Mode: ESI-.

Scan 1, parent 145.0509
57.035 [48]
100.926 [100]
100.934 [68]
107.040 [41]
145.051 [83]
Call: The ion is C6H9O4-. Much of the strong signal is not assigned to this ion. The spectrum may be mixed. RT 4.1 min. CE 30.

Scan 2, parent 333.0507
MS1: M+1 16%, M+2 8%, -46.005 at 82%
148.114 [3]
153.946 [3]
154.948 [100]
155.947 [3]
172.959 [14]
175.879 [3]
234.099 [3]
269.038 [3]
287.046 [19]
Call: Reads as inorganic or metal-containing ion. RT 4.1 min. CE 30.

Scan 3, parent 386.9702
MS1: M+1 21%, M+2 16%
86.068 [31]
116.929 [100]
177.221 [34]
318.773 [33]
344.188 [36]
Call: Reads as inorganic or metal-containing ion. This scan alone may not settle the call. RT 4.1 min. CE 30.

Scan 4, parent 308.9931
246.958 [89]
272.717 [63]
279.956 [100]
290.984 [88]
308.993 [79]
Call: Reads as inorganic or metal-containing ion. RT 4.1 min. CE 30.

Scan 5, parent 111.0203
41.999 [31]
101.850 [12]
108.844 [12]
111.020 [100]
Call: C4H3N2O2-; most likely C4H4N2O2 as [M-H]-. No structure assigned. RT 4.1 min. CE 30.
Candidates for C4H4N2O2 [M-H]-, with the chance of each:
  Uracil, O=c1cc[nH]c(=O)[nH]1 0.43
  4-methylidenepyrazolidine-3,5-dione, C=C1C(=O)NNC1=O 0.04
  something else 0.53
Peak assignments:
  41.999 = CNO- (loss of C3H3NO)
  111.020 = C4H3N2O2- (precursor)

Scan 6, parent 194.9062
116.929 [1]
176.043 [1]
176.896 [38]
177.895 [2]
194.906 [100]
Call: Reads as inorganic or metal-containing ion. RT 4.1 min. CE 30.

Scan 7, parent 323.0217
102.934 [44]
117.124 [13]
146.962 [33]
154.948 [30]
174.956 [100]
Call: Reads as inorganic or metal-containing ion. RT 4.1 min. CE 30.

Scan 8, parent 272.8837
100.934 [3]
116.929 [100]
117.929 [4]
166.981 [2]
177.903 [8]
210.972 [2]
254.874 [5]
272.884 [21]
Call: Reads as inorganic or metal-containing ion. RT 4.1 min. CE 30.

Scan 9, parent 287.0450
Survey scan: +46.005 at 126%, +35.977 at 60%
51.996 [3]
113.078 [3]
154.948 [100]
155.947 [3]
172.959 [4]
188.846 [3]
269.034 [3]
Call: Reads as inorganic or metal-containing ion. RT 4.1 min. CE 30.

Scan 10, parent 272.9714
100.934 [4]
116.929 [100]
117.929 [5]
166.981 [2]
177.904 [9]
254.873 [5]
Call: Reads as inorganic or metal-containing ion. The spectrum may be mixed. RT 4.1 min. CE 30.

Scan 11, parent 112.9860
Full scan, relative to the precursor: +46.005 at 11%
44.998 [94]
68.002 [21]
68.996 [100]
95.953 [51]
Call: Tentatively Trifluoroacetic acid, O=C(O)C(F)(F)F (C2HF3O2, [M-H]-). RT 4.1 min. CE 30.

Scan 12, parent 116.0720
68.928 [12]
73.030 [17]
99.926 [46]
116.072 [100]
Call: C5H10NO2-; most likely C5H11NO2 as [M-H]-. No structure assigned. RT 4.1 min. CE 30.

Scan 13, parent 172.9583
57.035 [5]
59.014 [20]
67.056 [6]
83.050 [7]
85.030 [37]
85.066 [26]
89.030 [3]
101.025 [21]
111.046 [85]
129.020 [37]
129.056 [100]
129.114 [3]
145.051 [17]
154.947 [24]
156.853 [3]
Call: Unknown. The spectrum may be mixed. RT 4.1 min. CE 30.

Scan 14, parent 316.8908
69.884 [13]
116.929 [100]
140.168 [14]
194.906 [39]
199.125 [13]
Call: Reads as inorganic or metal-containing ion. RT 4.1 min. CE 30.

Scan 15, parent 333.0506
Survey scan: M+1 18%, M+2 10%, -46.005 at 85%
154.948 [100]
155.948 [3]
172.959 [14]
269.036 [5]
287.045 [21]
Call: Reads as inorganic or metal-containing ion. RT 4.1 min. CE 30.

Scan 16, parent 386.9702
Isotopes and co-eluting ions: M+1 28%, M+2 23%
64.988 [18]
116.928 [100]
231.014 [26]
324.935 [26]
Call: Reads as inorganic or metal-containing ion. RT 4.1 min. CE 30.

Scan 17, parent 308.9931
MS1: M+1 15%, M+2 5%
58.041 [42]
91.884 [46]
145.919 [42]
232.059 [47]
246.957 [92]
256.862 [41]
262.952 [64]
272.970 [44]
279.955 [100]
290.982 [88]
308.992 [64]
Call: Reads as inorganic or metal-containing ion. RT 4.1 min. CE 30.

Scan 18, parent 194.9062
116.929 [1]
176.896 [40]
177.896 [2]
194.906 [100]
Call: Reads as inorganic or metal-containing ion. RT 4.1 min. CE 30.

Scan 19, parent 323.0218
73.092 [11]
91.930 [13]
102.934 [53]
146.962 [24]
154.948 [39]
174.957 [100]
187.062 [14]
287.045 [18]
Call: Reads as inorganic or metal-containing ion. RT 4.1 min. CE 30.

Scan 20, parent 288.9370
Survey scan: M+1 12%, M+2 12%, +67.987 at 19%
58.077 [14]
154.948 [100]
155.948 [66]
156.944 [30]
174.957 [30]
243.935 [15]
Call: Reads as inorganic or metal-containing ion. RT 4.1 min. CE 30.

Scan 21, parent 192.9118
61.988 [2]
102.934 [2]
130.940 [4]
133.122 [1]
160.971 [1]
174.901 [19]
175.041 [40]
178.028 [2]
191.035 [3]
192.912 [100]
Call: Reads as inorganic or metal-containing ion. This scan alone may not settle the call. The spectrum may be mixed. RT 4.2 min. CE 30.

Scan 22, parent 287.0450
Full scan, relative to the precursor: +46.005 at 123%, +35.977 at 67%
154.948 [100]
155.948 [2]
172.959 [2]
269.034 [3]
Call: Reads as inorganic or metal-containing ion. RT 4.2 min. CE 30.

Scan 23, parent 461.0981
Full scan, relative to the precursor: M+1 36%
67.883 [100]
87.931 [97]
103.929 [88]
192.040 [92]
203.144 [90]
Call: Reads as inorganic or metal-containing ion. RT 4.2 min. CE 30.

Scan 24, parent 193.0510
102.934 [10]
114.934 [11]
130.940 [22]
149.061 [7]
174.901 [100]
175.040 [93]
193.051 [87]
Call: Best ion formula, uncertain: C10H9O4-. The spectrum may be mixed. RT 4.2 min. CE 30.

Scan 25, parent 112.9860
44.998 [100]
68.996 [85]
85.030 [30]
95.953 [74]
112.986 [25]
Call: The ion is C2F3O2-. Much of the strong signal is not assigned to this ion. RT 4.2 min. CE 30.

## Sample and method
Sample origin: Thermus thermophilus
Acquired on: Thermo Orbitrap Exploris 120
Preparation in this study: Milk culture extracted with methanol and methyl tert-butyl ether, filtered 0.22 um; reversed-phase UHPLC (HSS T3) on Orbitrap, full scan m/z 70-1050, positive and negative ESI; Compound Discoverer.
Material: sterilized milk culture
Strain: isolate AR1
Method: negative ion mode
Treatment: thermophilic isolate inoculated, 55 C for 48 hours
Group: thermophile
Title: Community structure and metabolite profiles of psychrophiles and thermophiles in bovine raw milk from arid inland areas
